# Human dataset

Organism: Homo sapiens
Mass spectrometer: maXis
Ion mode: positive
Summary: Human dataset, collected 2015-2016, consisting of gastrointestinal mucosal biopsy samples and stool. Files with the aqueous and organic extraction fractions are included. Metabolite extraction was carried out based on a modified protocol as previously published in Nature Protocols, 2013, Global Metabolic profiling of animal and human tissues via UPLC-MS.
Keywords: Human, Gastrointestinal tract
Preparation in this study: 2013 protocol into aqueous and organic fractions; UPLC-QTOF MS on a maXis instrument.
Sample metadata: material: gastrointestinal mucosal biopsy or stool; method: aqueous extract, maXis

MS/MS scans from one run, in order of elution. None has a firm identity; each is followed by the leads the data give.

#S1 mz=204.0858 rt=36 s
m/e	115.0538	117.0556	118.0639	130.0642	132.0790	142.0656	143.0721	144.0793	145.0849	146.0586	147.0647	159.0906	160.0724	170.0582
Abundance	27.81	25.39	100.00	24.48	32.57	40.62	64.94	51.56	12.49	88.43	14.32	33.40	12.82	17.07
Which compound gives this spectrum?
Best ion formula, uncertain: C8H14NO5+. This spectrum alone may not be enough to confirm it.

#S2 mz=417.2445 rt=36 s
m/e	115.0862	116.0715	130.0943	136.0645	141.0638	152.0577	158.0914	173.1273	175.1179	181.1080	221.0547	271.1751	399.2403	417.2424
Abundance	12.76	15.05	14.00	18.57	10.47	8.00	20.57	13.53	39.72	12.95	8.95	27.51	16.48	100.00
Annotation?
C17H33N6O6+; most likely C17H32N6O6 as [M+H]+. No structure assigned. This scan alone may not settle the call.
Peak assignments: 115.0862: C5H11N2O+ | 158.0914: C6H12N3O2+ | 173.1273: C8H17N2O2+ | 175.1179: C6H15N4O2+ | 181.1080: C8H13N4O+ | 271.1751: C12H23N4O3+ | 417.2424: precursor

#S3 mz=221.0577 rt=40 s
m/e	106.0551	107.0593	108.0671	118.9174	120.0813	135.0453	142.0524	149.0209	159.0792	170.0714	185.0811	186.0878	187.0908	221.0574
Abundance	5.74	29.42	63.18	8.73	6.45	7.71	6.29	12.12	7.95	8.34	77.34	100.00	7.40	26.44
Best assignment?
C10H10ClN4+; most likely C10H9ClN4 as [M+H]+. No structure assigned.
Peak assignments: 107.0593: C6H7N2+ | 170.0714: C10H8N3+ (loss of H2ClN) | 185.0811: C10H9N4+ (loss of HCl) | 221.0574: precursor
Possible structures for C10H9ClN4 [M+H]+ (probability): 0.22 4-N-(6-chloropyridazin-3-yl)benzene-1,4-diamine, Nc1ccc(Nc2ccc(Cl)nn2)cc1 | 0.78 not listed

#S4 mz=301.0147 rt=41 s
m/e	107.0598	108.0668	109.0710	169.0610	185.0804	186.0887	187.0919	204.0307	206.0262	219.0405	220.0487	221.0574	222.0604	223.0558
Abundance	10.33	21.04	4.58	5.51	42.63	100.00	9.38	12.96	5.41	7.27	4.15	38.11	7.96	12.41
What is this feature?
Mass differences fit SO3 to 221.0574. Ranked ion formulas (unconfirmed): C10H10ClN4O3S+ 0.20.

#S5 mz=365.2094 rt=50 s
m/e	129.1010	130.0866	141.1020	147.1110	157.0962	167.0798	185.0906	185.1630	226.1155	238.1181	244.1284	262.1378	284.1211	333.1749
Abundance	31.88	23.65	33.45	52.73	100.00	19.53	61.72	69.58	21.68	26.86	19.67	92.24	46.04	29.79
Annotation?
By mass alone: 147.1110 C6H15N2O2+, 130.0866 C6H12NO2+.

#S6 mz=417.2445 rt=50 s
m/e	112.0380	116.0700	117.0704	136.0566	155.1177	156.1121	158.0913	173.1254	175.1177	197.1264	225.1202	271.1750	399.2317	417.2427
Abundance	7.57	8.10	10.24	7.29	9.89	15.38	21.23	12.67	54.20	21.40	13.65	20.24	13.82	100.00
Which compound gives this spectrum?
C17H33N6O6+; most likely C17H32N6O6 as [M+H]+. No structure assigned. This scan alone may not settle the call.
Peak assignments: 112.0380: C5H6NO2+ | 116.0700: C5H10NO2+ | 117.0704: C9H9+ | 155.1177: C8H15N2O+ | 156.1121: C7H14N3O+ | 158.0913: C6H12N3O2+ | 175.1177: C6H15N4O2+ | 197.1264: C10H17N2O2+ | 271.1750: C12H23N4O3+ | 399.2317: C17H31N6O5+ (loss of H2O) | 417.2427: precursor

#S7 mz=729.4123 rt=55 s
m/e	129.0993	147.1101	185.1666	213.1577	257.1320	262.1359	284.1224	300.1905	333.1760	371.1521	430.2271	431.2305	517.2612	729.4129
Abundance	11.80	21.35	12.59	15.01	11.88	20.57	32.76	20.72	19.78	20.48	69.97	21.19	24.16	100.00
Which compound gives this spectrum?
C32H57N8O11+; most likely C32H56N8O11 as [M+H]+. No structure assigned.
Possible structures for C32H56N8O11 [M+H]+ (probability): 0.30 CC(C)CC(NC(=O)C(N)C(C)C)C(=O)NC(CO)C(=O)N1CCCC1C(=O)NC(C)C(=O)NC(CC(=O)O)C(=O)NC(CCCCN)C(=O)O | 0.03 CCC(C)C(NC(=O)C(N)C(C)C)C(=O)NC(CO)C(=O)N1CCCC1C(=O)NC(C)C(=O)NC(CC(=O)O)C(=O)NC(CCCCN)C(=O)O (in silico) | 0.67 not listed

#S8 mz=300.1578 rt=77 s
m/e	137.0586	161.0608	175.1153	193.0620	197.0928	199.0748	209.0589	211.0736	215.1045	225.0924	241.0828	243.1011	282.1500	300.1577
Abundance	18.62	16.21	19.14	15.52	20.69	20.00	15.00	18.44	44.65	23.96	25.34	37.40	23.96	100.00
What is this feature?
Ion formula C18H22NO3+; adduct and structure open.

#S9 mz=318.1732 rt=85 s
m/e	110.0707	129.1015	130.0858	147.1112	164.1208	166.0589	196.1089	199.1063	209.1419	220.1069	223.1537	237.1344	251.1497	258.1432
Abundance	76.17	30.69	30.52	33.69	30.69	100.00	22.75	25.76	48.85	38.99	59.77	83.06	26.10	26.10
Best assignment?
By mass alone: 147.1112 C6H15N2O2+.

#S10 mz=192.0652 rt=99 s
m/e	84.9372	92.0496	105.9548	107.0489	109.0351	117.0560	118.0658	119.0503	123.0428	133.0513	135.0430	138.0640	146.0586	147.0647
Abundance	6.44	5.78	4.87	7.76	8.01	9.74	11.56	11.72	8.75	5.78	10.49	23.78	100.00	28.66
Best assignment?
[M+H]+ of C10H9NO3; best candidate, uncertain: 5-hydroxyindole-3-acetic acid, O=C(O)Cc1c[nH]c2ccc(O)cc12.
Peak assignments: 92.0496: C6H6N+ | 107.0489: C7H7O+ (loss of C3H3NO2) | 118.0658: C8H8N+ (loss of C2H2O3) | 123.0428: C7H7O2+ (loss of C3H3NO) | 135.0430: C8H7O2+ (loss of C2H3NO) | 146.0586: C9H8NO+ (loss of CH2O2)
Possible structures for C10H9NO3 [M+H]+ (probability): 0.60 5-hydroxyindole-3-acetic acid, O=C(O)Cc1c[nH]c2ccc(O)cc12 | 0.40 not listed

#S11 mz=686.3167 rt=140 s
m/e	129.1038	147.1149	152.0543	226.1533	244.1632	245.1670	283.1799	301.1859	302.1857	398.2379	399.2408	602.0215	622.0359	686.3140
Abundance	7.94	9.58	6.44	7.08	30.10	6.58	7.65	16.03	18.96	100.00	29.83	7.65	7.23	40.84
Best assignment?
C29H48N7O10S+; most likely C29H47N7O10S as [M+H]+. No structure assigned. This scan alone may not settle the call.
Peak assignments: 147.1149: C11H15+ | 152.0543: C4H10NO5+ | 226.1533: C11H20N3O2+ | 244.1632: C11H22N3O3+ | 301.1859: C13H25N4O4+ | 686.3140: precursor
Possible structures for C29H47N7O10S [M+H]+ (probability): 0.17 CSCCC(NC(C)=O)C(=O)NC(CC(=O)O)C(=O)N1CCCC1C(=O)NCC(=O)N1CCCC1C(=O)NC(CCCCN)C(=O)O (in silico) | 0.83 not listed

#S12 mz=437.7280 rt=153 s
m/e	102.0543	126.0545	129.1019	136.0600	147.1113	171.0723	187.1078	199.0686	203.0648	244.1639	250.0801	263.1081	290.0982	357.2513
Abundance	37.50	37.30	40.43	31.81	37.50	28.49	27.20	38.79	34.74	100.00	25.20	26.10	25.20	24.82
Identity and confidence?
By mass alone: 147.1113 C6H15N2O2+, 102.0543 C4H8NO2+.

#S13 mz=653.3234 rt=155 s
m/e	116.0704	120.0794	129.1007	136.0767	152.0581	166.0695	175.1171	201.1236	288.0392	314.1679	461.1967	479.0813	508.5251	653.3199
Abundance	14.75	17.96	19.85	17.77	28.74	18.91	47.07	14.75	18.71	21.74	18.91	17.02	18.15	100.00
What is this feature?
By mass alone: 116.0704 C5H10NO2+.

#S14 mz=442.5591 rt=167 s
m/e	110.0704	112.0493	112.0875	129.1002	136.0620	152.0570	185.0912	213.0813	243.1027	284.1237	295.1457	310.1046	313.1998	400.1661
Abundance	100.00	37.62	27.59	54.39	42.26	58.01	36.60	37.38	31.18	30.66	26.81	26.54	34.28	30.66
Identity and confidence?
Unassigned.

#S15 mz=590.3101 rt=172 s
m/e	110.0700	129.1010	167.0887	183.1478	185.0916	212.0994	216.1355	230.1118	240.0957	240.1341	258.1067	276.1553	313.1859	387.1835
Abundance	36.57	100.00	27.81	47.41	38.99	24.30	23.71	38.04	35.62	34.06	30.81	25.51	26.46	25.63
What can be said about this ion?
No confident match or formula.

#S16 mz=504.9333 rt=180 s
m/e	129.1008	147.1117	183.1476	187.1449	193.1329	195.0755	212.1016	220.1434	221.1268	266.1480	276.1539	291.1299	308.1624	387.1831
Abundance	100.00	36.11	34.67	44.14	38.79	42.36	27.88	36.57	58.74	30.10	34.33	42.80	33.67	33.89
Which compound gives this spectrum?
Not annotated.

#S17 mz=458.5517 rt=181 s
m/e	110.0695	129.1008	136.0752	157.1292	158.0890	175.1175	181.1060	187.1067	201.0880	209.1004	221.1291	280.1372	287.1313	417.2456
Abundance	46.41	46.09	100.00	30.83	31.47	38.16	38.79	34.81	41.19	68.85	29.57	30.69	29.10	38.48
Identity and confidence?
Unknown.

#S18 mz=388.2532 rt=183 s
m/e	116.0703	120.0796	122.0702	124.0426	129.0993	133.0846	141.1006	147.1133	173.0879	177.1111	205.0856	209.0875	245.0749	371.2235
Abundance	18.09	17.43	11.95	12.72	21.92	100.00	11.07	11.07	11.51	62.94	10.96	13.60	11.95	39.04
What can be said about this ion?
Likely Octaethylene glycol, OCCOCCOCCOCCOCCOCCOCCOCCO (C16H34O9, [M+NH4]+).
Peak assignments: 133.0846: C6H13O3+ (piece *CCOCCOCCO) | 177.1111: C8H17O4+ (piece *CCOCCOCCOCCO) | 205.0856: C12H13O3+ | 371.2235: C16H35O9+ (loss of NH3)
Possible structures for C16H34O9 [M+NH4]+ (probability): 0.81 Octaethylene glycol, OCCOCCOCCOCCOCCOCCOCCOCCO | 0.19 not listed

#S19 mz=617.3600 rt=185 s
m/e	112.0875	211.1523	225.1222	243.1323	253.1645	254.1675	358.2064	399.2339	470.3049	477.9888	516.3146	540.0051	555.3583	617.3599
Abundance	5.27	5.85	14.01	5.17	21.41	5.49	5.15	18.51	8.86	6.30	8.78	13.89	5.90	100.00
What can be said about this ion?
Best ion formula, uncertain: C26H49N8O9+.
Peak assignments: 225.1222: C11H17N2O3+ | 555.3583: C25H47N8O6+ (loss of CH2O3) | 617.3599: precursor

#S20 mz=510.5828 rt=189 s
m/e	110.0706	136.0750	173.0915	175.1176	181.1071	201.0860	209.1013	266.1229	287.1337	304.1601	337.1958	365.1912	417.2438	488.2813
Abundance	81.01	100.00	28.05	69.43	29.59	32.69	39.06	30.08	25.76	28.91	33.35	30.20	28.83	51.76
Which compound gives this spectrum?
Unassigned.

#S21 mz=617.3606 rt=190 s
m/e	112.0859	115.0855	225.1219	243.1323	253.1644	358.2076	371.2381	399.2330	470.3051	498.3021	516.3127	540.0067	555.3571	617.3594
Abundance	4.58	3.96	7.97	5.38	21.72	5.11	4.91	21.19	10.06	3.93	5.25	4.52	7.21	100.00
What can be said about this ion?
Best ion formula, uncertain: C26H49N8O9+.
Peak assignments: 112.0859: C5H10N3+ | 115.0855: C5H11N2O+ | 225.1219: C11H17N2O3+ | 498.3021: C22H40N7O6+ | 516.3127: C22H42N7O7+ | 555.3571: C25H47N8O6+ (loss of CH2O3) | 617.3594: precursor

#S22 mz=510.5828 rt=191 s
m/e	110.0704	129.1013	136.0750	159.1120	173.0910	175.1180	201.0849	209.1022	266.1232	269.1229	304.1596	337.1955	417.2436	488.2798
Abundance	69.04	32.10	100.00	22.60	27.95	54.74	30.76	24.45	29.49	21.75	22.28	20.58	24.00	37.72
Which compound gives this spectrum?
No annotation.

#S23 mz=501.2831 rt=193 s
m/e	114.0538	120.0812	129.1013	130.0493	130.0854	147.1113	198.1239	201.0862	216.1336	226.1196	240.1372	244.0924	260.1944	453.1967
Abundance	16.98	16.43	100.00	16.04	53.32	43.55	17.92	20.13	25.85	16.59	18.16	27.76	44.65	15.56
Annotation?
By mass alone: 147.1113 C6H15N2O2+, 130.0493 C5H8NO3+.

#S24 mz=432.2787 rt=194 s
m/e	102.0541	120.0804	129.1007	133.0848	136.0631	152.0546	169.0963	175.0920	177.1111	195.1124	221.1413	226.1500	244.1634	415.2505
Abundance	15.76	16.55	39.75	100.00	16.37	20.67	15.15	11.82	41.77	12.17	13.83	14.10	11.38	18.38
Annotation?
Ion formula C18H42NO10+; adduct and structure open. This scan alone may not settle the call.
Peak assignments: 102.0541: C4H8NO2+ | 133.0848: C6H13O3+ | 152.0546: C4H10NO5+ | 177.1111: C8H17O4+ | 415.2505: C18H39O10+ (loss of NH3)

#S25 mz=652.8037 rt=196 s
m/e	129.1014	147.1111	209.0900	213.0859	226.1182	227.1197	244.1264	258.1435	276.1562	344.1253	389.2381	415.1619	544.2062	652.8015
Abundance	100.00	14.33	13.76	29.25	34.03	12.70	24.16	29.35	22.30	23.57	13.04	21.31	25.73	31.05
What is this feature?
By mass alone: 147.1111 C6H15N2O2+.

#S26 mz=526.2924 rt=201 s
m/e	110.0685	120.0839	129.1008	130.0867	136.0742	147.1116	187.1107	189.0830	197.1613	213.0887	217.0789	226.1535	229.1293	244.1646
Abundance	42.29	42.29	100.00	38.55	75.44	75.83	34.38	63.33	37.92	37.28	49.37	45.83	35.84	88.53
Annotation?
By mass alone: 130.0867 C6H12NO2+.

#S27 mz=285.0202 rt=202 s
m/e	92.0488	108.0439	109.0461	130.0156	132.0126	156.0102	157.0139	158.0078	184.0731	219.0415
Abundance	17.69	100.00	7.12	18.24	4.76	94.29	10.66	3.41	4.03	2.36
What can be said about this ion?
Likely Sulfachloropyridazine, Nc1ccc(S(=O)(=O)Nc2ccc(Cl)nn2)cc1 (C10H9ClN4O2S, [M+H]+).
Peak assignments: 92.0488: C6H6N+ (piece *c1ccc(N)cc1) | 108.0439: C6H6NO+ | 130.0156: C4H5ClN3+ (piece *Nc1ccc(Cl)nn1) | 156.0102: C6H6NO2S+ (piece *S(=O)(=O)c1ccc(N)cc1)
Possible structures for C10H9ClN4O2S [M+H]+ (probability): 0.77 Sulfachloropyridazine, Nc1ccc(S(=O)(=O)Nc2ccc(Cl)nn2)cc1 | 0.04 Sulfaclozine, Nc1ccc(S(=O)(=O)Nc2cncc(Cl)n2)cc1 | 0.19 not listed

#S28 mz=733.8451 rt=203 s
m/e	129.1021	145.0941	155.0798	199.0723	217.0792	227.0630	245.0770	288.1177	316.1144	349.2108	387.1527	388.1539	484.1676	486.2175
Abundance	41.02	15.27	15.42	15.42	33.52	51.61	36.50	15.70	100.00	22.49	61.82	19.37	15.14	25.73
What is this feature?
No confident match or formula.

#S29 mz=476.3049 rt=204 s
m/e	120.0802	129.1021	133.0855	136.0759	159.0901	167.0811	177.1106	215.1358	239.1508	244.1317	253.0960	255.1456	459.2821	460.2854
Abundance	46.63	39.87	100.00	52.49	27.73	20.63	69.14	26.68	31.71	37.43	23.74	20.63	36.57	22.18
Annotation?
Best ion formula, uncertain: C20H46NO11+. This scan alone may not settle the call.
